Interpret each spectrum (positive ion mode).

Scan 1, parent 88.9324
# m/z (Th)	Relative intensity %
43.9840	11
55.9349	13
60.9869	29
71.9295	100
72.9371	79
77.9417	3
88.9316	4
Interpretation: Reads as inorganic or metal-containing ion. Estimated probability 0.80.

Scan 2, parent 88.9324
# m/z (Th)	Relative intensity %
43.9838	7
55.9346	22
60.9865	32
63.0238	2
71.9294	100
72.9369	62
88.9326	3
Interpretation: Reads as inorganic or metal-containing ion. Estimated probability 0.80.

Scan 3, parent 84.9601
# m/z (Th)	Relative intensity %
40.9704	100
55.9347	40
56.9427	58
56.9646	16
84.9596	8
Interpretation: Reads as inorganic or metal-containing ion. Estimated probability 0.80.

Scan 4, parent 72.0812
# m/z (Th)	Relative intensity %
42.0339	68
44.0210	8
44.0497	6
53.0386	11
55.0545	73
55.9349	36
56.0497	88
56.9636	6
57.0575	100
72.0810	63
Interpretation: C4H10N+; most likely C4H9N as [M+H]+. No structure assigned. Estimated probability 0.97.
Fragment ions: 42.0339 = C2H4N+; 44.0497 = C2H6N+; 55.0545 = C4H7+; 56.0497 = C3H6N+; 72.0810 = precursor

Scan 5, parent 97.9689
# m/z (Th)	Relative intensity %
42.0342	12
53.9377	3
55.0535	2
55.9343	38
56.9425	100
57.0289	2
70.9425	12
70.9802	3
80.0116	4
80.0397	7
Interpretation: Reads as inorganic or metal-containing ion. Estimated probability 0.80.

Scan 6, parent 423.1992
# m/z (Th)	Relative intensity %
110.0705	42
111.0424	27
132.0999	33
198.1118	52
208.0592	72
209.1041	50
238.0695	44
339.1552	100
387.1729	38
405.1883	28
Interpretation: C18H27N6O6+; most likely C18H28N6O7 as [M+H-H2O]+. No structure assigned. This scan alone may not settle the call. Estimated probability 0.77.
Ranked candidates for C18H28N6O7 [M+H-H2O]+: 12% CC(N)C(=O)NC(Cc1cnc[nH]1)C(=O)NC(C(=O)NC(CC(=O)O)C(=O)O)C(C)C (in silico); 88% other
Fragment ions: 110.0705 = C5H8N3+; 111.0424 = C4H5N3O+•; 198.1118 = C10H16NO3+; 208.0592 = C8H8N4O3+•; 238.0695 = C9H10N4O4+•; 405.1883 = C18H25N6O5+

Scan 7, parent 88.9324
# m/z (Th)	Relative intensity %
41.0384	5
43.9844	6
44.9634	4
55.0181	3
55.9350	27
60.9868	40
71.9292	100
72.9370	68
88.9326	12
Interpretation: Reads as inorganic or metal-containing ion. Estimated probability 0.80.

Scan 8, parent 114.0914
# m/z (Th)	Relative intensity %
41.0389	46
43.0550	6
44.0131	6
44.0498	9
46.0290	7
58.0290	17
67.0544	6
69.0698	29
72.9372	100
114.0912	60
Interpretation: C6H12NO+; most likely C6H11NO as [M+H]+. No structure assigned.

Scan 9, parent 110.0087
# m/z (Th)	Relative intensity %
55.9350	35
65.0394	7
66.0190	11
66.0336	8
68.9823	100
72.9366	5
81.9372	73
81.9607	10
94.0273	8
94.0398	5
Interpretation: Reads as inorganic or metal-containing ion. Estimated probability 0.80.

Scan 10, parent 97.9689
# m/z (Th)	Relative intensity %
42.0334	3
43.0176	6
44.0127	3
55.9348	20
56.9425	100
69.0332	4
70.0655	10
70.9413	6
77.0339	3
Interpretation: Reads as inorganic or metal-containing ion. Estimated probability 0.80.

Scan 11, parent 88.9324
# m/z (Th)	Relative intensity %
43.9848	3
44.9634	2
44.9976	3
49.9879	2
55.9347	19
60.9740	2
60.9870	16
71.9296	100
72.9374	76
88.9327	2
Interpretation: Reads as inorganic or metal-containing ion. Estimated probability 0.80.

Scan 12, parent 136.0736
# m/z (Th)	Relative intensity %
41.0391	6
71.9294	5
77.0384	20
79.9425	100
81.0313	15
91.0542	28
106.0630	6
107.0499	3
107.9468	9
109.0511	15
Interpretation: Low-mass fragments fit 77.0384 C6H5+, 41.0391 C3H5+. No confident formula. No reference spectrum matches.

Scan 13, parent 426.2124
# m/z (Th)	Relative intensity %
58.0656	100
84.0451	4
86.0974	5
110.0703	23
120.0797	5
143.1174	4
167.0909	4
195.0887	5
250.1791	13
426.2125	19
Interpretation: Tentatively O-Desmethyltramadol glucuronide, CN(C)CC1CCCCC1(O)c1cccc(OC2OC(C(=O)O)C(O)C(O)C2O)c1 or a related isomer (C21H31NO8, [M+H]+). Estimated probability 0.67.
Ranked candidates for C21H31NO8 [M+H]+: 67% O-Desmethyltramadol glucuronide, CN(C)CC1CCCCC1(O)c1cccc(OC2OC(C(=O)O)C(O)C(O)C2O)c1; 33% other
Fragment ions: 58.0656 = C3H8N+; 84.0451 = C4H6NO+; 120.0797 = C8H10N+; 250.1791 = C15H24NO2+; 426.2125 = precursor

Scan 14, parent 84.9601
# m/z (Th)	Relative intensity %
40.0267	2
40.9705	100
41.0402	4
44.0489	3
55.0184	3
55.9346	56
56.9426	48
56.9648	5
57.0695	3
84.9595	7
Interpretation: Reads as inorganic or metal-containing ion. Estimated probability 0.80.

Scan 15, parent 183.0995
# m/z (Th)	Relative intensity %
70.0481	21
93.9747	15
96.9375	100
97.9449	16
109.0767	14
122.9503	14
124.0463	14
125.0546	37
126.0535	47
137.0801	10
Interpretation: No confident formula. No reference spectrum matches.

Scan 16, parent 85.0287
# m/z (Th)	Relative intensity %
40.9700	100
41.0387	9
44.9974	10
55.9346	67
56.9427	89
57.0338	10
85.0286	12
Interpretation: Precursor loses CO to 57.0338. Low-mass fragments fit 57.0338 C3H5O+, 41.0387 C3H5+. No confident formula. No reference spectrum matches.

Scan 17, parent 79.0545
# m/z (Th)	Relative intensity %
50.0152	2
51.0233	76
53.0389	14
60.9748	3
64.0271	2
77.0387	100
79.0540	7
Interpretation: Ion formula probably C6H7+.

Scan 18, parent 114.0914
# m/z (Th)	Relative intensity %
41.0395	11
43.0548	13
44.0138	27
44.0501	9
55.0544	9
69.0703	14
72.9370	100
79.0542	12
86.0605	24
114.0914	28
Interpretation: C6H11NO, seen as [M+H]+; assigned to Caprolactam, OC1=NCCCCC1. Likely class: Lactams. Estimated probability 0.93.
Ranked candidates for C6H11NO [M+H]+: 93% Caprolactam, OC1=NCCCCC1; 7% other
Fragment ions: 41.0395 = C3H5+; 43.0548 = C3H7+; 44.0138 = CH2NO+; 44.0501 = C2H6N+; 55.0544 = C4H7+; 69.0703 = C5H9+; 79.0542 = C6H7+; 86.0605 = C4H8NO+; 114.0914 = precursor

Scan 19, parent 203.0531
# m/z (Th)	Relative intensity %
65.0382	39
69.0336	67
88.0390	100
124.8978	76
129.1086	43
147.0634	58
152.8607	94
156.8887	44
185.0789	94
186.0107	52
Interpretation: Low-mass fragments fit 69.0336 C4H5O+, 65.0382 C5H5+. No confident formula. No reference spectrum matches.

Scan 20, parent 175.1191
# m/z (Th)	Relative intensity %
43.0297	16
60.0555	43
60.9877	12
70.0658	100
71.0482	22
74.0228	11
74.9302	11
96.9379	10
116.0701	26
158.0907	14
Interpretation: [M+H]+ of C6H14N4O2; best candidate, uncertain: Arginine, NC(N)=NCCCC(N)C(=O)O. The call may need more than this one scan. Estimated probability 0.55.
Ranked candidates for C6H14N4O2 [M+H]+: 55% Arginine, NC(N)=NCCCC(N)C(=O)O; 45% other
Fragment ions: 70.0658 = C4H8N+; 71.0482 = C4H7O+; 74.0228 = C2H4NO2+; 116.0701 = C5H10NO2+

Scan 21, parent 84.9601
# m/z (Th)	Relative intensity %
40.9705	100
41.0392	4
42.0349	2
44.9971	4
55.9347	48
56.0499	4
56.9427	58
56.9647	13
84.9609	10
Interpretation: Reads as inorganic or metal-containing ion. Estimated probability 0.80.

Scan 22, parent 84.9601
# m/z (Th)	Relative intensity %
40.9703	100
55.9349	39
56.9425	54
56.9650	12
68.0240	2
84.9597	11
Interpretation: Reads as inorganic or metal-containing ion. Estimated probability 0.80.

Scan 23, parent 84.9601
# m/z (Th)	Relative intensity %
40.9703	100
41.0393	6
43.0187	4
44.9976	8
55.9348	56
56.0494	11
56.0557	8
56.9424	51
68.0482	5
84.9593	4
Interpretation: Reads as inorganic or metal-containing ion. Estimated probability 0.80.

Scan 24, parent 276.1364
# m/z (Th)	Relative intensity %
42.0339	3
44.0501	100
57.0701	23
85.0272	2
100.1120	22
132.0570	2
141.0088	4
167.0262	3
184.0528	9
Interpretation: Tentative formulas, best first: C12H23NO4P+ (score 0.66, explains 68%). If right, neutral C12H22NO4P, [M+H]+. Under C12H23NO4P+: fragment formulas: 100.1120 C6H14N+, 57.0701 C4H9+, 44.0501 C2H6N+. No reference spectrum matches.

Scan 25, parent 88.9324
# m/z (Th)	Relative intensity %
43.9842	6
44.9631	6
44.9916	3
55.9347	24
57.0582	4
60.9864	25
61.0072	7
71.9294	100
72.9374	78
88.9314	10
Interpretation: Reads as inorganic or metal-containing ion. Estimated probability 0.80.

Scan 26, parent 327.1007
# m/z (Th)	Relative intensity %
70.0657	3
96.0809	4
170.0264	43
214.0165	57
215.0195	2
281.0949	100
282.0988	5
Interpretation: Precursor loses CH2O2 to 281.0949. Tentative formulas, best first: C14H19N2O5S+ (score 0.56, explains 85%). If right, neutral C14H18N2O5S, [M+H]+. Under C14H19N2O5S+: main product ions: 281.0949 C13H17N2O3S+, 214.0165 C8H8NO4S+, 170.0264 C7H8NO2S+. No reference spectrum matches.

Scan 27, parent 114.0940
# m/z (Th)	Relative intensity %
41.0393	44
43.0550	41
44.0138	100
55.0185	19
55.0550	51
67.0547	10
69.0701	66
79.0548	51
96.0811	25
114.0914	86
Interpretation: C6H12NO+; most likely C6H11NO as [M+H]+. No structure assigned. Estimated probability 0.83.
Fragment ions: 41.0393 = C3H5+; 43.0550 = C3H7+; 44.0138 = CH2NO+; 55.0185 = C3H3O+; 55.0550 = C4H7+; 67.0547 = C5H7+; 69.0701 = C5H9+; 79.0548 = C6H7+; 96.0811 = C6H10N+; 114.0914 = precursor

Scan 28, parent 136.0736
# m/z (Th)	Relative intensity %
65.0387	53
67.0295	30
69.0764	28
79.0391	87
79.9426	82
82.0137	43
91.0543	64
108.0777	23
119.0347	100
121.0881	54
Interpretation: Precursor loses CO to 108.0777. Low-mass fragments fit 79.0391 C2H7O3+, 67.0295 C3H3N2+. No confident formula. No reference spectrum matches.

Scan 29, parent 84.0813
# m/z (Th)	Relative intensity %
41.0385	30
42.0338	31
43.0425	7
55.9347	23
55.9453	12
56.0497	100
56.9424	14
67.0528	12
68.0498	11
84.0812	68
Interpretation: C5H10N+; most likely C5H9N as [M+H]+. No structure assigned. Estimated probability 0.86.
Ranked candidates for C5H9N [M+H]+: 22% Pentanenitrile, CCCCC#N; 8% 1,2,3,6-Tetrahydropyridine, C1=CCNCC1; 3% Tetrahydropyridine, C1=CNCCC1; 67% other
Fragment ions: 41.0385 = C3H5+; 42.0338 = C2H4N+; 56.0497 = C3H6N+; 68.0498 = C4H6N+; 84.0812 = precursor

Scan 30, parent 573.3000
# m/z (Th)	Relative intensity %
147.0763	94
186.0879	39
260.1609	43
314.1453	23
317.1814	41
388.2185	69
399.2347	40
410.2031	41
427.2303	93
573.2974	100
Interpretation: Tentatively CCC(C)C(NC(=O)CNC(=O)C(N)CCC(N)=O)C(=O)NC(C)C(=O)NCC(=O)NC(CCC(N)=O)C(=O)O or a related isomer (C23H40N8O9, [M+H]+). Likely class: Polypeptides. Estimated probability 0.51.
Fragment ions: 147.0763 = C5H11N2O3+; 186.0879 = C7H12N3O3+; 317.1814 = C13H25N4O5+; 388.2185 = C16H30N5O6+; 410.2031 = C18H28N5O6+; 427.2303 = C18H31N6O6+; 573.2974 = precursor

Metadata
Organism: Homo sapiens
Acquired on: 6545 Q-TOF LC/MS
Run details: dose: 15 uL injection
Data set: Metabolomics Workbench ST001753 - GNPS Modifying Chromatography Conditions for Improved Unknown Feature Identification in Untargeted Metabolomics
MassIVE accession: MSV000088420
